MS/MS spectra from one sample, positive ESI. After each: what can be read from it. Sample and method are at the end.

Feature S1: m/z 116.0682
41.0379:137[C3H5+] 42.0333:101[C2H4N+] 68.0463:67 70.0638:999[C4H8N+]
Which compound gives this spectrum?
[M+H]+ of C5H9NO2; best candidate, uncertain: Proline, O=C(O)C1CCCN1. Likely class: Carboxylic acids and derivatives. Confidence 0.60. RT 5.5 min. Collision energy 20.
Chance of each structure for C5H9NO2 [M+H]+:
- 60% Proline, O=C(O)C1CCCN1
- 40% other

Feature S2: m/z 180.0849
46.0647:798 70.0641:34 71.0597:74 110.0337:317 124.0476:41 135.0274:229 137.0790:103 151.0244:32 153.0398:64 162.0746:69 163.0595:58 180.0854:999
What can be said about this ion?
The ion is C7H10N5O+. RT 5.5 min. Collision energy 20.

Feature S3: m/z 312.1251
110.0327:120[C4H4N3O+] 135.0280:105 180.0849:999[C6H14NO5+] 181.0881:79
Best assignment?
[M+H]+ of C12H17N5O5, probably N2,N2-Dimethylguanosine, CN(C)c1nc2c(ncn2C2OC(CO)C(O)C2O)c(=O)[nH]1. Likely class: Purine nucleosides. Confidence 0.88. RT 5.5 min. Collision energy 20.
Chance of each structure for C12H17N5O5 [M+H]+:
- 88% N2,N2-Dimethylguanosine, CN(C)c1nc2c(ncn2C2OC(CO)C(O)C2O)c(=O)[nH]1
- 12% other

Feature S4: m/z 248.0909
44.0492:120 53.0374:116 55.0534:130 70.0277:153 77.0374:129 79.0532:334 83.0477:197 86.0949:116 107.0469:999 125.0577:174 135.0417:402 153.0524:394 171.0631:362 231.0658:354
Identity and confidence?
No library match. Ranked ion formulas (unconfirmed): C13H14NO4+, score 0.74; C8H19NNaO4S+, score 0.14; C10H18NO4S+, score 0.12. If C13H14NO4+: assigned ions: 231.0658 C13H11O4+, 171.0631 C8H11O4+, 153.0524 C8H9O3+, 135.0417 C8H7O2+, 125.0577 C7H9O2+, 107.0469 C7H7O+, 83.0477 C5H7O+, 79.0532 C6H7+, 77.0374 C6H5+, 55.0534 C4H7+, 53.0374 C4H5+. Precursor loses NH3 to 231.0658. RT 5.5 min. Collision energy 20.

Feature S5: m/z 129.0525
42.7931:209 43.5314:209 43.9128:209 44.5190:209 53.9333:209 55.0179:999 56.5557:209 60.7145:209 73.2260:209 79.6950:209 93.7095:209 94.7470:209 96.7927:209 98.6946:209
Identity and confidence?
The ion is C6H9O3+. This scan alone may not settle the call. Some main peaks are unassigned, so the spectrum may be mixed. RT 5.5 min. Collision energy 20.

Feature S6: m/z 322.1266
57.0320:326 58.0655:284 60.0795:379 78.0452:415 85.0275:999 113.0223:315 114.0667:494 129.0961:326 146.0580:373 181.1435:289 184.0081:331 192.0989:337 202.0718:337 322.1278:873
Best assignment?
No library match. Ranked ion formulas (unconfirmed): C16H20NO6+, score 0.68. Top candidate: [M+H]+ of C16H19NO6. If C16H20NO6+: peaks explained: 202.0718 C8H12NO5+, 146.0580 C9H8NO+, 113.0223 C5H5O3+, 85.0275 C4H5O2+, 60.0795 C3H10N+, 58.0655 C3H8N+, 57.0320 C3H5O+. RT 5.5 min. Collision energy 20.

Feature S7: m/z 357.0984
124.0484:243[C5H6N3O+] 180.1003:50[C10H14NO2+] 181.0688:999[C6H13O6+] 182.0738:56 202.0563:54[C4H12NO8+] 223.0782:120 247.0781:83[C10H15O7+]
Best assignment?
C13H17N4O8+; most likely C13H16N4O8 as [M+H]+. No structure assigned. Confidence 0.79. RT 5.5 min. Collision energy 20.

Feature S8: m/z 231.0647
41.0379:175[C3H5+] 43.0169:250[C2H3O+] 43.0533:279[C3H7+] 51.0222:250[C4H3+] 53.0374:659[C4H5+] 55.0174:191[C3H3O+] 55.0532:430[C4H7+] 60.0799:411 69.0681:244[C5H9+] 79.0543:530[C6H7+] 83.0472:313[C5H7O+] 85.0268:999[C4H5O2+] 107.0468:691[C7H7O+] 135.0412:206
Best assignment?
Ion formula probably C10H15O4S+. This scan alone may not settle the call. Confidence 0.77. RT 5.5 min. Collision energy 20.

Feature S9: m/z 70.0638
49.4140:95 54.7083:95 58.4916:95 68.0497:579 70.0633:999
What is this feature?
The ion is C4H8N+. This scan alone may not settle the call. RT 5.5 min. Collision energy 20.

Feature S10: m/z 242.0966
40.0251:545 41.0377:645[C3H5+] 42.0333:490[C2H4N+] 51.0233:581[C4H3+] 53.0380:999[C4H5+] 58.0645:490[C3H8N+] 59.0482:463[C3H7O+] 70.0642:999[C4H8N+] 80.0477:463[C3H7NNa+] 84.0799:718[C5H10N+] 159.0953:481 166.0704:490[C5H12NO5+] 177.0639:636 180.0999:463[C8H15NNaO2+]
Which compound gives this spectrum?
C9H17NNaO5+; most likely C9H17NO5 as [M+Na]+. No structure assigned. Another ion of the same compound would help confirm this. Confidence 0.86. RT 5.5 min. Collision energy 20.

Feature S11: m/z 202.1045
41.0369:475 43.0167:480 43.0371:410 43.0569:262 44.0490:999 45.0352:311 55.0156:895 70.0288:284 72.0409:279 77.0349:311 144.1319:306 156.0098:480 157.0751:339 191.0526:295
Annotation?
Ion formula probably C9H16NO4+. This scan alone may not settle the call. RT 5.5 min. Collision energy 20.

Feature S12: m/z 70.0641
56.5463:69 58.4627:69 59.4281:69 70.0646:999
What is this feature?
Ion formula probably C4H8N+. Possibly formed in the source. RT 5.5 min. Collision energy 20.

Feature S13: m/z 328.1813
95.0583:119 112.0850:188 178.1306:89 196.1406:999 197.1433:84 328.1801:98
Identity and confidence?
Ion formula probably C15H26N3O5+. RT 5.5 min. Collision energy 20.

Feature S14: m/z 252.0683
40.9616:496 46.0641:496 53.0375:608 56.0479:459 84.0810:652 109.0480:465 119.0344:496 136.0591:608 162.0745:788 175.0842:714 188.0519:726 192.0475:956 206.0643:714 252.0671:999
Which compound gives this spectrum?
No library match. Ranked ion formulas (unconfirmed): C6H15NNaO8+, score 0.08. Precursor loses CH2O2 to 206.0643, C2H4O2 to 192.0475, CH2O2 + H2O to 188.0519. Low-mass fragments fit 84.0810 C5H10N+, 56.0479 C3H6N+, 46.0641 C2H8N+. RT 5.5 min. Collision energy 20.

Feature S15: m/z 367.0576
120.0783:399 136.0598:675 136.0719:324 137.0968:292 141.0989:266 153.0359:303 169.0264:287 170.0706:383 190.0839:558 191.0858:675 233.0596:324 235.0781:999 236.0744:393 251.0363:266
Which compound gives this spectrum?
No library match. No confident formula. RT 5.5 min. Collision energy 20.

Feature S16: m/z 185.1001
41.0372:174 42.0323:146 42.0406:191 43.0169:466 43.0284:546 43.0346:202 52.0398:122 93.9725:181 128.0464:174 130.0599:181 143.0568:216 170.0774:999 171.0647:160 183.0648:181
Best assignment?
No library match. Ranked ion formulas (unconfirmed): C7H13N4O2+, score 0.09. Low-mass fragments fit 43.0169 C2H3O+, 42.0323 C2H4N+, 41.0372 C3H5+. RT 5.5 min. Collision energy 20.

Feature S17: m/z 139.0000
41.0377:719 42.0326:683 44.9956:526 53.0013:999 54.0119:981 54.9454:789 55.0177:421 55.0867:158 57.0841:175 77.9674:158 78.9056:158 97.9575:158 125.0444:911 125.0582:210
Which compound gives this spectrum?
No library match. No confident formula. Precursor loses C3H2O3 to 53.0013. RT 5.5 min. Collision energy 20.

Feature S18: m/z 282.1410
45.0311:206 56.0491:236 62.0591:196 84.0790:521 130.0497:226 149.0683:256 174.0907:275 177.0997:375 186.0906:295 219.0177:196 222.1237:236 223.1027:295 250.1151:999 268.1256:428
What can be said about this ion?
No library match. No confident formula. Precursor loses CH4O to 250.1151. Low-mass fragments fit 84.0790 C5H10N+, 62.0591 C2H8NO+, 56.0491 C3H6N+. RT 5.5 min. Collision energy 20.

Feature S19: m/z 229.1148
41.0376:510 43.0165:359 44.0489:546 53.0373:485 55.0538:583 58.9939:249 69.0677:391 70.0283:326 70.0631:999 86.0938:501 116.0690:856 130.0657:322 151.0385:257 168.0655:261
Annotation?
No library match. Ranked ion formulas (unconfirmed): C10H17N2O4+, score 0.13. Low-mass fragments fit 116.0690 C5H10NO2+, 70.0631 C4H8N+, 69.0677 C5H9+, 55.0538 C4H7+, 44.0489 C2H6N+, 43.0165 C2H3O+, 41.0376 C3H5+. RT 5.5 min. Collision energy 20.

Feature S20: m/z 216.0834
42.0328:90[C2H4N+] 43.0525:88[C3H7+] 45.0327:66[C2H5O+] 46.0647:60[C2H8N+] 55.0174:456[C3H3O+] 55.0567:55 70.0291:57[C3H4NO+] 70.0640:999[C4H8N+] 71.0670:120 72.0431:42[C3H6NO+] 121.0742:49 168.0214:52 187.0548:48 190.0287:52
Annotation?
Ion formula probably C9H14NO5+. Another ion of the same compound would help confirm this. Confidence 0.58. RT 5.5 min. Collision energy 20.

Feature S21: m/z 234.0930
41.0375:68[C3H5+] 43.0167:75[C2H3O+] 43.0535:128[C3H7+] 44.0567:57 45.0332:87[C2H5O+] 53.0379:63[C4H5+] 55.0169:999[C3H3O+] 55.0539:132[C4H7+] 70.0284:58[C3H4NO+] 72.0430:121[C3H6NO+] 128.0691:109[C6H10NO2+] 170.0788:129[C8H12NO3+] 171.0826:58 198.0719:180
Identity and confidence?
C9H16NO6+; most likely C9H15NO6 as [M+H]+. No structure assigned. This scan alone may not settle the call. Confidence 0.91. RT 5.5 min. Collision energy 20.

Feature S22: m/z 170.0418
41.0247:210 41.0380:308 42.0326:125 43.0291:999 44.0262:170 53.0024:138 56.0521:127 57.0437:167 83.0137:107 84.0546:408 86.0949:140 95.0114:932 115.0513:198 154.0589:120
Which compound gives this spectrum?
The ion is C7H8NO4+. This scan alone may not settle the call. RT 5.6 min. Collision energy 20.

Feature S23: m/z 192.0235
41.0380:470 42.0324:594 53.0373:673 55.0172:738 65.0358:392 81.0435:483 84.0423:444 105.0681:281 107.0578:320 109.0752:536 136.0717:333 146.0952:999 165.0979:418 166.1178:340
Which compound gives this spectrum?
Ion formula probably C7H7NNaO4+. Another ion of the same compound would help confirm this. Some main peaks are unassigned, so the spectrum may be mixed. RT 5.6 min. Collision energy 20.

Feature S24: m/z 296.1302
45.0325:72[C2H5O+] 55.0169:93[C3H3O+] 57.0325:62[C3H5O+] 69.0323:100[C4H5O+] 121.0635:41[C8H9O+] 133.0486:51 150.0749:999 151.0774:64 296.1280:67
Annotation?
C12H18N5O4+; most likely C12H17N5O4 as [M+H]+. No structure assigned. This scan alone may not settle the call. Confidence 0.74. RT 5.6 min. Collision energy 20.

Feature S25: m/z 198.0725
43.0535:127[C3H7+] 44.0116:61[CH2NO+] 54.0329:65[C3H4N+] 55.0170:999[C3H3O+] 56.0124:144[C2H2NO+] 56.0486:56[C3H6N+] 57.0437:85 69.9919:68[C2NO2+] 71.0477:76[C4H7O+] 78.0309:56 83.0222:53 125.0687:41 128.0679:61
Best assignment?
Ion formula probably C9H12NO4+. This scan alone may not settle the call. Confidence 0.84. RT 5.6 min. Collision energy 20.

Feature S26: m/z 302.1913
41.0367:165[C3H5+] 42.0331:217[C2H4N+] 43.0173:243[C2H3O+] 57.0332:199[C3H5O+] 57.0680:182[C4H9+] 60.0799:999[C3H10N+] 85.0270:679[C4H5O2+] 95.0831:145 125.0690:277 127.0346:197 197.0762:228 201.1194:169 225.1060:173 302.1940:223[C15H28NO5+ (precursor)]
Best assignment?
Ion formula probably C15H28NO5+. This scan alone may not settle the call. Confidence 0.80. RT 5.6 min. Collision energy 20.

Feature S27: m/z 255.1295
44.0488:170[C2H6N+] 55.0530:212[C4H7+] 56.0489:625[C3H6N+] 67.0533:276[C5H7+] 82.0646:162[C5H8N+] 84.0791:447[C5H10N+] 148.1100:999[C10H14N+] 149.1137:214 150.0889:268[C9H12NO+] 158.0938:154 175.1203:899[C11H15N2+] 176.1236:198 213.1188:250 255.1302:217[C12H19N2O4+ (precursor)]
What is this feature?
Ion formula probably C12H19N2O4+. Another ion of the same compound would help confirm this. Confidence 0.67. RT 5.6 min. Collision energy 20.

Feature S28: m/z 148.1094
41.0398:218[C3H5+] 42.0337:369[C2H4N+] 45.0398:118 51.0225:398[C4H3+] 53.0378:218[C4H5+] 55.0525:216[C4H7+] 106.0638:191[C7H8N+] 117.0553:120 119.0711:120 120.0786:311[C8H10N+] 124.0721:158 132.0784:314[C9H10N+] 133.0863:378 148.1104:999[C10H14N+ (precursor)]
Annotation?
The ion is C10H14N+. This scan alone may not settle the call. Confidence 0.93. RT 5.6 min. Collision energy 20.
Chance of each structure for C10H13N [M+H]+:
- 15% N-methyl-1,2,3,4-tetrahydroquinoline, CN1CCCc2ccccc21
- 11% 4-azapentacyclo[5.4.0.02,6.03,10.05,9]undecane, C1C2C3CC4C1C1C2NC3C41
- 7% 3,7-dimethylocta-2,4,6-trienenitrile, CC(C)=CC=CC(C)=CC#N
- 67% other

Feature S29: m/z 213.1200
42.0329:718[C2H4N+] 43.0173:373[C2H3O+] 43.0288:576 53.0375:470[C4H5+] 121.0732:302 123.0895:479[C7H11N2+] 135.0894:771[C8H11N2+] 147.0897:320[C9H11N2+] 149.1050:531[C9H13N2+] 170.0766:999 177.0992:410[C10H13N2O+] 178.1016:251 185.1005:444 213.1208:307[C10H17N2O3+ (precursor)]
Best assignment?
C10H17N2O3+; most likely C10H16N2O3 as [M+H]+. No structure assigned. Confidence 0.79. RT 5.6 min. Collision energy 20.

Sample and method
Sample origin: Homo sapiens
MS platform: Bruker TIMS tof MS
Study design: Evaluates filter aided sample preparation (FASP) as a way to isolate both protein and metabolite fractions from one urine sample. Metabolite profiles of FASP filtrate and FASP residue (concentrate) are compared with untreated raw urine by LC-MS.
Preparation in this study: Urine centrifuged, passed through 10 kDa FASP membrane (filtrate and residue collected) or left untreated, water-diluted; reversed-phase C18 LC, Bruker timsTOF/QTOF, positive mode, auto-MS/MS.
Material: urine
Extract: untreated raw urine
This injection: sample source: Urine; factor: Metabolite peak Area
Project: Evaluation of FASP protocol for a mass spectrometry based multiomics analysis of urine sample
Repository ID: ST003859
